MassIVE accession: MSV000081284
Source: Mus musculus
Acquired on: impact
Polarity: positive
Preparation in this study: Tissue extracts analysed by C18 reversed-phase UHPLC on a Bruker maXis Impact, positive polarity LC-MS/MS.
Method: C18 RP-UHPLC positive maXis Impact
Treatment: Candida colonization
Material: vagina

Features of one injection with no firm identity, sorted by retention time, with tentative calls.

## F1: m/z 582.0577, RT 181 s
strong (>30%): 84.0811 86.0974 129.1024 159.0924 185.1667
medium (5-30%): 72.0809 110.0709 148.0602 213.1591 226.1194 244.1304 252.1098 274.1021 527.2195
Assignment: By mass alone: 110.0709 C5H8N3+, 86.0974 C5H12N+, 84.0811 C5H10N+, 72.0809 C4H10N+. Often a marker: 110.0709 (histidine immonium), 86.0974 (leucine or isoleucine immonium), 84.0811 (lysine or pipecolate immonium); isomers are possible. Formula: undetermined. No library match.

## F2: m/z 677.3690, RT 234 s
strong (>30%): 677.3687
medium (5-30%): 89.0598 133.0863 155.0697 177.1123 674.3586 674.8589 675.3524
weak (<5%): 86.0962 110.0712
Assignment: By mass alone: 133.0863 C6H13O3+, 110.0712 C5H8N3+, 89.0598 C4H9O2+, 86.0962 C5H12N+. Often a marker: 133.0863 (polyethylene glycol unit), 110.0712 (histidine immonium), 89.0598 (polyethylene glycol unit); isomers are possible. Formula: undetermined. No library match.

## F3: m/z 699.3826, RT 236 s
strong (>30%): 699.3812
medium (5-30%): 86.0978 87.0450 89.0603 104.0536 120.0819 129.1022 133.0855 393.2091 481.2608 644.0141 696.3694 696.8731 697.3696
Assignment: By mass alone: 120.0819 C8H10N+, 89.0603 C4H9O2+, 87.0450 C4H7O2+. Often a marker: 120.0819 (phenylalanine immonium), 89.0603 (polyethylene glycol unit); isomers are possible. Formula: undetermined. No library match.

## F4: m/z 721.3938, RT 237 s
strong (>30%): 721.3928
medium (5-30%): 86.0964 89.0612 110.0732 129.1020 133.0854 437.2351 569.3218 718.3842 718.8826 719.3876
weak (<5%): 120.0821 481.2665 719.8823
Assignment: By mass alone: 86.0964 C5H12N+. Often a marker: 86.0964 (leucine or isoleucine immonium); isomers are possible. Formula: undetermined. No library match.

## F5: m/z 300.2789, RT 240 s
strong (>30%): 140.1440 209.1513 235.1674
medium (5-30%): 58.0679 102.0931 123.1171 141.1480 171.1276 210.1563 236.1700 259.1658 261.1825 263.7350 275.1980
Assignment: Formula: undetermined. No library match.

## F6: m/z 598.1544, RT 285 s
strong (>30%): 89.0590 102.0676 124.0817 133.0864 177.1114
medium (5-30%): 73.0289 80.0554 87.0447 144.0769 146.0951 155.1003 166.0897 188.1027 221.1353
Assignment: By mass alone: 133.0864 C6H13O3+, 89.0590 C4H9O2+, 87.0447 C4H7O2+, 73.0289 C3H5O2+. Often a marker: 133.0864 (polyethylene glycol unit), 89.0590 (polyethylene glycol unit); isomers are possible. Formula: undetermined. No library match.

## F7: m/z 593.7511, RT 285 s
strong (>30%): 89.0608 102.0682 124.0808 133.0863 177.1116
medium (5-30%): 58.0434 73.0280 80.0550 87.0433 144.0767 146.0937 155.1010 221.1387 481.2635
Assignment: By mass alone: 144.0767 C5H10N3O2+, 133.0863 C6H13O3+, 89.0608 C4H9O2+, 87.0433 C4H7O2+, 73.0280 C3H5O2+. Often a marker: 133.0863 (polyethylene glycol unit), 89.0608 (polyethylene glycol unit); isomers are possible. Formula: undetermined. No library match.

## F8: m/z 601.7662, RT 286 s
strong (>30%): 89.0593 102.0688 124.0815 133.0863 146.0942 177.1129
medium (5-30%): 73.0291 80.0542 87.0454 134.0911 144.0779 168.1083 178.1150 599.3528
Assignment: By mass alone: 133.0863 C6H13O3+, 89.0593 C4H9O2+, 73.0291 C3H5O2+. Often a marker: 133.0863 (polyethylene glycol unit), 89.0593 (polyethylene glycol unit); isomers are possible. Formula: undetermined. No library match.

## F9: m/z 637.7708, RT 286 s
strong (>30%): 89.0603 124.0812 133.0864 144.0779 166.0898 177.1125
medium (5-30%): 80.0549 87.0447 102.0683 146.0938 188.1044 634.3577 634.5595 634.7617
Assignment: By mass alone: 133.0864 C6H13O3+, 89.0603 C4H9O2+, 87.0447 C4H7O2+. Often a marker: 133.0864 (polyethylene glycol unit), 89.0603 (polyethylene glycol unit); isomers are possible. Formula: undetermined. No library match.

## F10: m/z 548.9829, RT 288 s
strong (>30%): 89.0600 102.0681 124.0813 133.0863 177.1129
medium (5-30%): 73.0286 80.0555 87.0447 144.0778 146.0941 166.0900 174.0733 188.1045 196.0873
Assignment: By mass alone: 133.0863 C6H13O3+, 89.0600 C4H9O2+, 87.0447 C4H7O2+, 73.0286 C3H5O2+. Often a marker: 133.0863 (polyethylene glycol unit), 89.0600 (polyethylene glycol unit); isomers are possible. Formula: undetermined. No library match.

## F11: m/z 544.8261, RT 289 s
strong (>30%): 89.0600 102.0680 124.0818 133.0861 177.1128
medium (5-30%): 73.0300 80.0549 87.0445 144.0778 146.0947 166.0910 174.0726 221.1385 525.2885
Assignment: By mass alone: 89.0600 C4H9O2+, 87.0445 C4H7O2+. Often a marker: 89.0600 (polyethylene glycol unit); isomers are possible. Formula: undetermined. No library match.

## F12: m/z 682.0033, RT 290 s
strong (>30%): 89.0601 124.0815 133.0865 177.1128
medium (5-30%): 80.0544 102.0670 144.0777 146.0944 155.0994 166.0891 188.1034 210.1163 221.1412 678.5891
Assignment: By mass alone: 133.0865 C6H13O3+, 89.0601 C4H9O2+. Often a marker: 133.0865 (polyethylene glycol unit), 89.0601 (polyethylene glycol unit); isomers are possible. Formula: undetermined. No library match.

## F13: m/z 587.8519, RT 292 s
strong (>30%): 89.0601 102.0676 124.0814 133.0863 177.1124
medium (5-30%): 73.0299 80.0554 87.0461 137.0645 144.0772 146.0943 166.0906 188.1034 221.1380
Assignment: By mass alone: 133.0863 C6H13O3+, 89.0601 C4H9O2+. Often a marker: 133.0863 (polyethylene glycol unit), 89.0601 (polyethylene glycol unit); isomers are possible. Formula: undetermined. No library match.

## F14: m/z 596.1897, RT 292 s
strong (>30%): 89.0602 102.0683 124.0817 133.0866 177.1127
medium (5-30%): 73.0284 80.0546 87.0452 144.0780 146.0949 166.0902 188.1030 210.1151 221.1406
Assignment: By mass alone: 133.0866 C6H13O3+, 89.0602 C4H9O2+, 87.0452 C4H7O2+, 73.0284 C3H5O2+. Often a marker: 133.0866 (polyethylene glycol unit), 89.0602 (polyethylene glycol unit); isomers are possible. Formula: undetermined. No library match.

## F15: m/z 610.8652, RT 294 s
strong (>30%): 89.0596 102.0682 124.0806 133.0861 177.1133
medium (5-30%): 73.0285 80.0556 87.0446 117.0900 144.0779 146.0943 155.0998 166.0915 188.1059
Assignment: By mass alone: 89.0596 C4H9O2+, 87.0446 C4H7O2+, 73.0285 C3H5O2+. Often a marker: 89.0596 (polyethylene glycol unit); isomers are possible. Formula: undetermined. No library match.

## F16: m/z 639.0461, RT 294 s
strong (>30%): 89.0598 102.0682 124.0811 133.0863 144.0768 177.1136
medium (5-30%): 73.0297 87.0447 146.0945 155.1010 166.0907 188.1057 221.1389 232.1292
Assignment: By mass alone: 133.0863 C6H13O3+, 89.0598 C4H9O2+, 87.0447 C4H7O2+. Often a marker: 133.0863 (polyethylene glycol unit), 89.0598 (polyethylene glycol unit); isomers are possible. Formula: undetermined. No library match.

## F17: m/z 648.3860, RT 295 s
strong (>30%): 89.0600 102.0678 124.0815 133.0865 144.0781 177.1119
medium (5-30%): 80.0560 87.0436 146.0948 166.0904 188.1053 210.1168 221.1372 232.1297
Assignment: By mass alone: 133.0865 C6H13O3+, 89.0600 C4H9O2+, 87.0436 C4H7O2+. Often a marker: 133.0865 (polyethylene glycol unit), 89.0600 (polyethylene glycol unit); isomers are possible. Formula: undetermined. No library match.

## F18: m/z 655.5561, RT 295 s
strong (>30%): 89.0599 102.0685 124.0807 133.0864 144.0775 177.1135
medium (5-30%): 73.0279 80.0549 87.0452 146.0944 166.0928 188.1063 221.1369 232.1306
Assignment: By mass alone: 133.0864 C6H13O3+, 89.0599 C4H9O2+, 73.0279 C3H5O2+. Often a marker: 133.0864 (polyethylene glycol unit), 89.0599 (polyethylene glycol unit); isomers are possible. Formula: undetermined. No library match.

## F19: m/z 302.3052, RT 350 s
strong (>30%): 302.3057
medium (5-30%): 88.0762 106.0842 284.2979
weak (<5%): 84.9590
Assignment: Likely formula C18H39NO2 ([M+H]+, ion C18H40NO2+).

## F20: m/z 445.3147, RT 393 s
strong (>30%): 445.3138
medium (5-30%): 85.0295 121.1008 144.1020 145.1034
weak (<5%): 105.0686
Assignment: By mass alone: 121.1008 C9H13+, 85.0295 C4H5O2+. Formula: undetermined. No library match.
